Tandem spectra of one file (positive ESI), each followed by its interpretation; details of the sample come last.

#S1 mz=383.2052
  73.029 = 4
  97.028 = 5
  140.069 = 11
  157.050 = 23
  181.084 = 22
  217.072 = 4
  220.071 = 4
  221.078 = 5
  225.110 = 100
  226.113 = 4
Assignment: Candidate ion formulas, none certain: C18H32NaO7+, score 0.08. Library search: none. Eluted at 83 s.

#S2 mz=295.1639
  86.097 = 100 [C5H12N+]
  87.100 = 1
  95.085 = 1
  111.081 = 3
  136.076 = 5 [C8H10NO+]
  151.040 = 1
  165.054 = 6 [C9H9O3+]
  182.081 = 14 [C9H12NO3+]
  295.163 = 5 [precursor]
Assignment: [M+H]+ of C15H22N2O4; a weak lead is H-Leu-Tyr-OH, CC(C)CC(N)C(=O)NC(Cc1ccc(O)cc1)C(=O)O or something close to it. Class: Carboxylic acids and derivatives. Eluted at 84 s.
Possible structures for C15H22N2O4 [M+H]+ (probability): H-Leu-Tyr-OH, CC(C)CC(N)C(=O)NC(Cc1ccc(O)cc1)C(=O)O (65%) | Ile-Tyr, CCC(C)C(N)C(=O)NC(Cc1ccc(O)cc1)C(=O)O (11%) | other (24%)

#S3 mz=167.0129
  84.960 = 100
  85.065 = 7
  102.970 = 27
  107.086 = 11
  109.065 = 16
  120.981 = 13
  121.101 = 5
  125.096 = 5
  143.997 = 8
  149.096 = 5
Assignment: Likely inorganic or metal-containing ion. Eluted at 85 s.

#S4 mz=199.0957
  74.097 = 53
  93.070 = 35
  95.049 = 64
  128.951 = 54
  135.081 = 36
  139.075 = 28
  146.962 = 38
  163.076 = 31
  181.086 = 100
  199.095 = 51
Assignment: Neutral losses: H2O to 181.086, 2 H2O to 163.076, C2H4O2 to 139.075, CH2O2 + H2O to 135.081. Fragments with one fitting formula: 93.070 C7H9+. No confident formula. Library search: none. Eluted at 85 s.

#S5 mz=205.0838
  123.081 = 11
  128.951 = 10
  139.982 = 7
  147.042 = 98 [C7H8NaO2+ (loss of C3H6O)]
  149.023 = 9
  151.075 = 10 [C9H11O2+ (loss of CH3NaO)]
  163.940 = 14
  169.086 = 15 [C9H13O3+ (loss of CHNa)]
  181.951 = 10
  205.084 = 100 [precursor]
Assignment: Ion formula probably C10H14NaO3+. Eluted at 86 s.

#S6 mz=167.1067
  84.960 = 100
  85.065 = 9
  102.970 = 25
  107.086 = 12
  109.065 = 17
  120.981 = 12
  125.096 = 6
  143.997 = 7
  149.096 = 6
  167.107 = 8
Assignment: Ion C10H15O2+, likely [M+H]+ of C10H14O2; structure open. Much of the strong signal is not assigned to this ion. Eluted at 88 s.

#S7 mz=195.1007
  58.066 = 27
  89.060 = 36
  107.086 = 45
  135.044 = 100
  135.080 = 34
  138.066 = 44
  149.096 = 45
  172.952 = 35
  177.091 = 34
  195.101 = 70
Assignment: Neutral losses: H2O to 177.091, CH2O2 to 149.096, C2H4O2 to 135.080. Fragments with one fitting formula: 107.086 C8H11+, 89.060 C4H9O2+, 58.066 C3H8N+. No confident formula. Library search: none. Eluted at 88 s.

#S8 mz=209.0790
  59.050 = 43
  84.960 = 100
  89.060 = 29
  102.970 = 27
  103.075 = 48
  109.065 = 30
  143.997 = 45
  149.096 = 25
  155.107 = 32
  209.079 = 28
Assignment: Ion formula probably C9H14NaO4+. This ion alone may not settle the call. Eluted at 89 s.

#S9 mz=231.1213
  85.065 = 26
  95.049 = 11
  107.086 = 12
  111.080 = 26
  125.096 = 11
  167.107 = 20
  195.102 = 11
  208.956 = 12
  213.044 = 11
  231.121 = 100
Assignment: Candidate ion formulas, none certain: C11H19O5+, score 0.75. The first would be C11H18O5 as [M+H]+. Under C11H19O5+: assigned ions: 195.102 C11H15O3+, 167.107 C10H15O2+, 111.080 C7H11O+, 107.086 C8H11+, 95.049 C6H7O+, 85.065 C5H9O+. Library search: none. Eluted at 90 s.

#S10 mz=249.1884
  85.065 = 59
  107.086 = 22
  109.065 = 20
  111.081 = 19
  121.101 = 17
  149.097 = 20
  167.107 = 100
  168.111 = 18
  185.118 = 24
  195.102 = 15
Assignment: No confident formula. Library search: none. Eluted at 90 s.

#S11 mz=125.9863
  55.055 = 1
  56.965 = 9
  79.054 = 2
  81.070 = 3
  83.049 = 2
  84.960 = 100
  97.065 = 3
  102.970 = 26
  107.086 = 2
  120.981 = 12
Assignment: Reads as calcium adduct ion (CaC3H4NO2+). Eluted at 91 s.

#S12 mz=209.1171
  59.050 = 75 [C3H7O+]
  84.960 = 100
  89.060 = 48
  103.075 = 75 [C5H11O2+]
  109.065 = 33 [C7H9O+]
  143.997 = 38
  149.060 = 38 [C9H9O2+ (loss of C3H8O)]
  149.096 = 41 [C10H13O+ (loss of C2H4O2)]
  151.075 = 35 [C9H11O2+ (loss of C3H6O)]
  177.055 = 22
Assignment: Ion C12H17O3+, likely [M+H]+ of C12H16O3; structure open. Eluted at 91 s.

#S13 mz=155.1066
  72.937 = 49
  81.070 = 60 [C6H9+ (loss of C3H6O2)]
  95.086 = 47 [C7H11+ (loss of C2H4O2)]
  97.065 = 82 [C6H9O+ (loss of C3H6O)]
  99.044 = 62 [C5H7O2+ (loss of C4H8)]
  109.065 = 53 [C7H9O+ (loss of C2H6O)]
  111.044 = 56 [C6H7O2+ (loss of C3H8)]
  113.964 = 100
  131.974 = 55
  155.107 = 81 [precursor]
Assignment: The ion is C9H15O2+. May be an in-source fragment. Eluted at 92 s.

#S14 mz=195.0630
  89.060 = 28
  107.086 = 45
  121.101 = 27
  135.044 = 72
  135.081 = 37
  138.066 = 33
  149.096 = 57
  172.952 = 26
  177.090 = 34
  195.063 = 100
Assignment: Fragments with one fitting formula: 138.066 C6H8N3O+, 89.060 C4H9O2+. No confident formula. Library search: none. Eluted at 92 s.

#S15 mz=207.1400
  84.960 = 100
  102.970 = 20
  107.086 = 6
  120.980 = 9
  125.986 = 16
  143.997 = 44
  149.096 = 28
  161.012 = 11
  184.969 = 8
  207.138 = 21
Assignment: Fragments with one fitting formula: 107.086 C8H11+. No confident formula. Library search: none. Eluted at 93 s.

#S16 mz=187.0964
  81.070 = 22 [C6H9+]
  95.086 = 35 [C7H11+ (loss of C2H4O4)]
  105.070 = 12 [C8H9+ (loss of CH6O4)]
  109.065 = 10 [C7H9O+ (loss of C2H6O3)]
  123.081 = 100
  127.039 = 27 [C6H7O3+ (loss of C3H8O)]
  141.091 = 14 [C8H13O2+ (loss of CH2O2)]
  151.076 = 41 [C9H11O2+ (loss of 2 H2O)]
  155.034 = 56
  169.086 = 23 [C9H13O3+ (loss of H2O)]
Assignment: Ion C9H15O4+, likely [M+H]+ of C9H14O4; structure open. Eluted at 93 s.

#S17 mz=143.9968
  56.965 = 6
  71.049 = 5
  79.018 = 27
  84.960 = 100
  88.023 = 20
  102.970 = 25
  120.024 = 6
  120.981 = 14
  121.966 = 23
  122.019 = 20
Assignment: Likely inorganic or metal-containing ion. Eluted at 95 s.

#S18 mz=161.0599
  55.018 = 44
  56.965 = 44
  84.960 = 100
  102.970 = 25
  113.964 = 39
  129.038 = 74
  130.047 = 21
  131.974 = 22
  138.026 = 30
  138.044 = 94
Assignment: Ion formula probably C10H9O2+. This ion alone may not settle the call. Much of the strong signal is not assigned to this ion. Eluted at 97 s.

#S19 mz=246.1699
  85.029 = 32 [C4H5O2+]
  123.081 = 11
  125.060 = 13 [C7H9O2+]
  137.096 = 7 [C9H13O+]
  165.091 = 34 [C10H13O2+ (loss of C2H11NO2)]
  183.102 = 100 [C10H15O3+ (loss of C2H9NO)]
  187.097 = 7 [C9H15O4+ (loss of C3H9N)]
  193.086 = 7
  211.096 = 14
  246.170 = 30 [precursor]
Assignment: Ion formula probably C12H24NO4+. Eluted at 97 s.

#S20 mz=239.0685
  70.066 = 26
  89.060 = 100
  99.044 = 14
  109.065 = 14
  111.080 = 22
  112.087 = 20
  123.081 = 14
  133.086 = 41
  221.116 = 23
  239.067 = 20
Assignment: Fragments with one fitting formula: 112.087 C5H10N3+, 89.060 C4H9O2+, 70.066 C4H8N+. No confident formula. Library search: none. Eluted at 97 s.

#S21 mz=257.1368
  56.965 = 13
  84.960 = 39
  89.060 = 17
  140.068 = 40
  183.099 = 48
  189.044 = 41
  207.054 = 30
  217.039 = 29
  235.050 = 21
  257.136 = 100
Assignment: Fragments with one fitting formula: 89.060 C4H9O2+. No confident formula. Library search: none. Eluted at 98 s.

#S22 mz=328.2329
  89.060 = 100 [C4H9O2+]
  133.086 = 70
  177.112 = 27 [C8H17O4+]
  195.122 = 3
  239.150 = 3
  283.175 = 79 [C12H27O7+ (loss of C2H7N)]
  284.178 = 6
  309.167 = 8
  310.169 = 7
  328.232 = 4 [precursor]
Assignment: Tentatively CCOCCOCCOCCOCCOCCOCCO (C14H30O7, [M+NH4]+). Class: Organooxygen compounds. Eluted at 99 s.
Possible structures for C14H30O7 [M+NH4]+ (probability): CCOCCOCCOCCOCCOCCOCCO (62%) | other (38%)

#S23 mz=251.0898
  56.965 = 19
  59.050 = 10 [C3H7O+]
  93.070 = 24 [C7H9+]
  95.086 = 11 [C7H11+]
  123.081 = 27
  135.080 = 9 [C9H11O+]
  139.039 = 25 [C7H7O3+]
  210.950 = 21
  232.929 = 11
  251.090 = 100 [precursor]
Assignment: Ion formula probably C11H16NaO5+. This ion alone may not settle the call. Eluted at 99 s.

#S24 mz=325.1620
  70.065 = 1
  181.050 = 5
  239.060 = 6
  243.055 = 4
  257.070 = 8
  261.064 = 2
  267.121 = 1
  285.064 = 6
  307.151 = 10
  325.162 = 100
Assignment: Neutral losses: H2O to 307.151. Fragments with one fitting formula: 70.065 C4H8N+. No confident formula. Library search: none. Eluted at 100 s.

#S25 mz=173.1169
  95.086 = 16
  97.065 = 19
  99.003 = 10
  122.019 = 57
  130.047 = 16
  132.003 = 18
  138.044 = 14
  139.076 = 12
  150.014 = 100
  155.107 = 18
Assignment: Ion C9H17O3+, likely [M+H]+ of C9H16O3; structure open. Much of the strong signal is not assigned to this ion. Eluted at 100 s.

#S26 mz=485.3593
  70.065 = 7 [C4H8N+]
  102.091 = 100 [C5H12NO+]
  123.117 = 10 [C9H15+]
  128.107 = 6 [C7H14NO+]
  140.068 = 19
  184.170 = 5 [C11H22NO+]
  229.155 = 15 [C11H21N2O3+]
  285.167 = 8
  302.196 = 10 [C15H28NO5+]
  485.359 = 55 [precursor]
Assignment: Tentatively CC1(C)CC(OC(=O)CCC(=O)OC2CC(C)(C)N(CCO)C(C)(C)C2)CC(C)(C)N1CCO (C26H48N2O6, [M+H]+). Eluted at 100 s.
Possible structures for C26H48N2O6 [M+H]+ (probability): CC1(C)CC(OC(=O)CCC(=O)OC2CC(C)(C)N(CCO)C(C)(C)C2)CC(C)(C)N1CCO (70%) | CCON1C(C)(C)CC(OC(=O)CCC(=O)OC2CC(C)(C)N(OCC)C(C)(C)C2)CC1(C)C (4%) | other (26%)

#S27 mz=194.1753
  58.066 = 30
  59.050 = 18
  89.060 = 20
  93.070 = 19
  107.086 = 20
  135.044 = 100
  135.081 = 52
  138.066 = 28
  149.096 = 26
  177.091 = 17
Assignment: Ion formula probably C9H24NO3+. The call may need more than this one scan. Eluted at 101 s.

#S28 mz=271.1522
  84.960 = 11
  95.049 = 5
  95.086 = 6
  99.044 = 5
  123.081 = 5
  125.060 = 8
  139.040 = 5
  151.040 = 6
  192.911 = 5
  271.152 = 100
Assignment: Fragments with one fitting formula: 95.086 C7H11+. No confident formula. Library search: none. Eluted at 101 s.

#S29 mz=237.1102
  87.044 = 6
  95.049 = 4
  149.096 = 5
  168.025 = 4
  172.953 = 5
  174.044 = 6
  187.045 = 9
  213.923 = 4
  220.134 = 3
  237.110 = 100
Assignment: Fragments with one fitting formula: 87.044 C4H7O2+. No confident formula. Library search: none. Eluted at 102 s.

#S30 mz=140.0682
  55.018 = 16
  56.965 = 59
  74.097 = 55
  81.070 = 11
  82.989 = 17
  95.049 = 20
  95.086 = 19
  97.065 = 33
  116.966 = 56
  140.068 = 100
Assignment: Ion formula probably C5H11NNaO2+. The call may need more than this one scan. Much of the strong signal is not assigned to this ion. Eluted at 103 s.

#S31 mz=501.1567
  137.060 = 100 [C8H9O2+]
  138.063 = 15
  140.068 = 4
  273.111 = 1
  283.151 = 3
  285.112 = 1
  317.084 = 1
  501.158 = 66 [precursor]
Assignment: [M+Na]+ of C20H30O13; a weak lead is Kelampayoside A, COc1cc(OC2OC(COC3OCC(O)(CO)C3O)C(O)C(O)C2O)cc(OC)c1OC or something close to it. Eluted at 104 s.
Possible structures for C20H30O13 [M+Na]+ (probability): Kelampayoside A, COc1cc(OC2OC(COC3OCC(O)(CO)C3O)C(O)C(O)C2O)cc(OC)c1OC (10%) | COc1cc(OC2OC(COC3OCC(O)C(O)C3O)C(O)C(O)C2O)cc(OC)c1OC (5%) | other (85%)

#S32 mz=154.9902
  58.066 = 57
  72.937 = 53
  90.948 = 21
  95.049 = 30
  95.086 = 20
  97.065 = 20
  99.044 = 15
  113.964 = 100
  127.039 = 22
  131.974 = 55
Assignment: Reads as iron adduct ion (FeC4H7N2O+). Eluted at 104 s.

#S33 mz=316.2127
  62.061 = 5 [C2H8NO+]
  81.070 = 6 [C6H9+]
  86.097 = 43 [C5H12N+]
  102.091 = 100 [C5H12NO+]
  115.039 = 4
  123.117 = 22 [C9H15+]
  128.107 = 3
  199.181 = 24
  227.176 = 6
  316.212 = 46 [precursor]
Assignment: Ion C16H30NO5+, likely [M+H]+ of C16H29NO5; structure open. A better scan would help confirm this. Eluted at 105 s.
Possible structures for C16H29NO5 [M+H]+ (probability): COC(=O)CCC(=O)OCCN1C(C)(C)CC(O)CC1(C)C (36%) | C=C(CC(=O)OC)OOCCN1C(C)(C)CC(O)CC1(C)C (4%) | other (60%)

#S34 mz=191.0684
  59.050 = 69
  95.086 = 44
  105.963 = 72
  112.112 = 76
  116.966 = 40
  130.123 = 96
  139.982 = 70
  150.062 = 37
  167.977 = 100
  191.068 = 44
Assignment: Ion formula probably C9H12NaO3+. This ion alone may not settle the call. Much of the strong signal is not assigned to this ion. Eluted at 106 s.

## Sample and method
Sample origin: Homo sapiens
Mass spectrometer: Q Exactive
Preparation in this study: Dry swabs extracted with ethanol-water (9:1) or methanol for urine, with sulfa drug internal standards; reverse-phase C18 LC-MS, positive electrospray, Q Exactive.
Material: oral cavity
Clinical group: healthy
Method: C18 positive ESI, Q Exactive
Extract: ethanol-water (9:1)
Dataset: Amerindians UrbanizationGradient
Keywords: feces, urine, skin, urban
Accession: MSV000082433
